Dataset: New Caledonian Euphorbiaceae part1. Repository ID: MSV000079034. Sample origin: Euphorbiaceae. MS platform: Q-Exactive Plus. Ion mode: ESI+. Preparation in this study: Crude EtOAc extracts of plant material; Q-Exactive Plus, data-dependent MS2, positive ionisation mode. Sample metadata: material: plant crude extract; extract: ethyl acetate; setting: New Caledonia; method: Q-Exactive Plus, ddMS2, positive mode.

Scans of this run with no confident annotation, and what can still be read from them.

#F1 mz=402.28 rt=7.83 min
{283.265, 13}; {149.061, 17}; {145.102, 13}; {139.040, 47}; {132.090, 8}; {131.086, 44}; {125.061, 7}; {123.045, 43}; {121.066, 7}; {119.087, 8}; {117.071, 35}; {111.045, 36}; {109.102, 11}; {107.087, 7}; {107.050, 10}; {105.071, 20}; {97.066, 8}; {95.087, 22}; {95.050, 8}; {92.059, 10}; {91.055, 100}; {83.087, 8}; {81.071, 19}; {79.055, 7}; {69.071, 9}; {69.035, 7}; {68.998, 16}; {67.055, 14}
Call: Not annotated.

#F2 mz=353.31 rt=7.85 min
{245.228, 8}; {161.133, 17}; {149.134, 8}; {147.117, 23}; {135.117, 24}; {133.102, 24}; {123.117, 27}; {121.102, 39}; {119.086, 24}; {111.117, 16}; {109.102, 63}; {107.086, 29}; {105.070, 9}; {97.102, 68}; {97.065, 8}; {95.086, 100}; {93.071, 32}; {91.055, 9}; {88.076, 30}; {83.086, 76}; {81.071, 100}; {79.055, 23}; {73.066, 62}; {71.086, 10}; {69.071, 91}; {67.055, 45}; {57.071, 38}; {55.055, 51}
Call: Low-mass fragments fit 119.086 C9H11+, 111.117 C8H15+, 109.102 C8H13+, 107.086 C8H11+, 105.070 C8H9+, 97.102 C7H13+, 97.065 C6H9O+, 95.086 C7H11+, 93.071 C7H9+, 91.055 C7H7+, 88.076 C4H10NO+, 83.086 C6H11+, 81.071 C6H9+.

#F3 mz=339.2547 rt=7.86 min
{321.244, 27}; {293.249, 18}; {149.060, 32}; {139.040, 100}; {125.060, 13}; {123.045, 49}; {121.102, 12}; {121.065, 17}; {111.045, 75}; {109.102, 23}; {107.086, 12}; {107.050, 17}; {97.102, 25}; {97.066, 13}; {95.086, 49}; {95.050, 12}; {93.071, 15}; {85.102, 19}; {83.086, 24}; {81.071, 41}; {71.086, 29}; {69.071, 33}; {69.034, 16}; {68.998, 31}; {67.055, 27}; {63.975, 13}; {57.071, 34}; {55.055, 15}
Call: Low-mass fragments fit 139.040 C7H7O3+, 125.060 C7H9O2+, 123.045 C7H7O2+, 121.065 C8H9O+, 111.045 C6H7O2+, 109.102 C8H13+, 95.050 C6H7O+.

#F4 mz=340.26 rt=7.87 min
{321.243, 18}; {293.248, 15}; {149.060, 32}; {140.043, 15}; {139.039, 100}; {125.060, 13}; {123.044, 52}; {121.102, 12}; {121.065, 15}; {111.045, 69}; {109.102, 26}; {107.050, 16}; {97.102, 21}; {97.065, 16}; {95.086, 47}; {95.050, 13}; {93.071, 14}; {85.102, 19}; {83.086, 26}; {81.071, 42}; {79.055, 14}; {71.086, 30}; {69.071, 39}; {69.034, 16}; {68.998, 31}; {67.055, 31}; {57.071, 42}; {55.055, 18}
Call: Low-mass fragments fit 139.039 C7H7O3+, 125.060 C7H9O2+, 123.044 C7H7O2+, 121.065 C8H9O+, 111.045 C6H7O2+, 109.102 C8H13+, 107.050 C7H7O+, 97.102 C7H13+, 97.065 C6H9O+, 95.086 C7H11+, 95.050 C6H7O+, 93.071 C7H9+, 85.102 C6H13+, 83.086 C6H11+, 81.071 C6H9+.

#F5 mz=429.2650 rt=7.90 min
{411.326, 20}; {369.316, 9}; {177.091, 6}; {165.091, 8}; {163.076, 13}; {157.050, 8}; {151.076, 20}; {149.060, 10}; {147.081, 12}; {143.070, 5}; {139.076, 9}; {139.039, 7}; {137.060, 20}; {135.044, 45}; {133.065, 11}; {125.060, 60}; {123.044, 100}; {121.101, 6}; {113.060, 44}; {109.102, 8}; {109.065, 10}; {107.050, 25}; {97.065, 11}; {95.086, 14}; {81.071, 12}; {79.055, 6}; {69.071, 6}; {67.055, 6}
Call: Low-mass fragments fit 157.050 C7H9O4+, 143.070 C7H11O3+, 139.039 C7H7O3+, 137.060 C8H9O2+, 125.060 C7H9O2+, 123.044 C7H7O2+, 113.060 C6H9O2+, 109.102 C8H13+, 109.065 C7H9O+, 107.050 C7H7O+, 97.065 C6H9O+, 95.086 C7H11+, 81.071 C6H9+, 79.055 C6H7+.

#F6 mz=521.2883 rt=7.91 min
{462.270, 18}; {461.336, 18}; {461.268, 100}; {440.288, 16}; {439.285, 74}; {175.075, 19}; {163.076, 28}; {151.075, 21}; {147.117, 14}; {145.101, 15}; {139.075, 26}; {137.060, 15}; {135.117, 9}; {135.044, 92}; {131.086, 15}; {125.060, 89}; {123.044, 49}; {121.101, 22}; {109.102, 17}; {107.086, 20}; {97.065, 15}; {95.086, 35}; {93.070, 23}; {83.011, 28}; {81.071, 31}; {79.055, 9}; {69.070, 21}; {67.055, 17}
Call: Low-mass fragments fit 145.101 C11H13+, 131.086 C10H11+, 125.060 C7H9O2+, 123.044 C7H7O2+, 109.102 C8H13+, 107.086 C8H11+, 97.065 C6H9O+, 95.086 C7H11+, 93.070 C7H9+, 81.071 C6H9+, 79.055 C6H7+, 69.070 C5H9+, 67.055 C5H7+.

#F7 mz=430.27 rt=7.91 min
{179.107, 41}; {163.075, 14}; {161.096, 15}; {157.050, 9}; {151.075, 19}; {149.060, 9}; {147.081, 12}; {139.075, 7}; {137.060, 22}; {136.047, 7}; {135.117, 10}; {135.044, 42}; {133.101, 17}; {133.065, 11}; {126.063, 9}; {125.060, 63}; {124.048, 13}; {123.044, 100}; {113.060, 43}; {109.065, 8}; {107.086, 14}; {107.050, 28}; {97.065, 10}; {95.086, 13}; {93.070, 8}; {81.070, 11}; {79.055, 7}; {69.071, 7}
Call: Low-mass fragments fit 157.050 C7H9O4+, 125.060 C7H9O2+, 123.044 C7H7O2+, 113.060 C6H9O2+, 109.065 C7H9O+, 107.086 C8H11+, 107.050 C7H7O+, 97.065 C6H9O+, 95.086 C7H11+, 93.070 C7H9+, 81.070 C6H9+, 79.055 C6H7+, 69.071 C5H9+.

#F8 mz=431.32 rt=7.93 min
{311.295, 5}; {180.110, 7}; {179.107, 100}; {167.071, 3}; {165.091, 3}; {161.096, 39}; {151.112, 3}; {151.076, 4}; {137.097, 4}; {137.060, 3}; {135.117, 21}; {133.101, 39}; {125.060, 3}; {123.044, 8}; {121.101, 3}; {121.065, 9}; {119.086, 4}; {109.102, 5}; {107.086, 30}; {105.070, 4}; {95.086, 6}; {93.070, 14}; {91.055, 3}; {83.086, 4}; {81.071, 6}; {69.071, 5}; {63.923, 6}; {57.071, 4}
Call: Low-mass fragments fit 123.044 C7H7O2+, 121.065 C8H9O+, 107.086 C8H11+, 95.086 C7H11+, 93.070 C7H9+, 81.071 C6H9+.
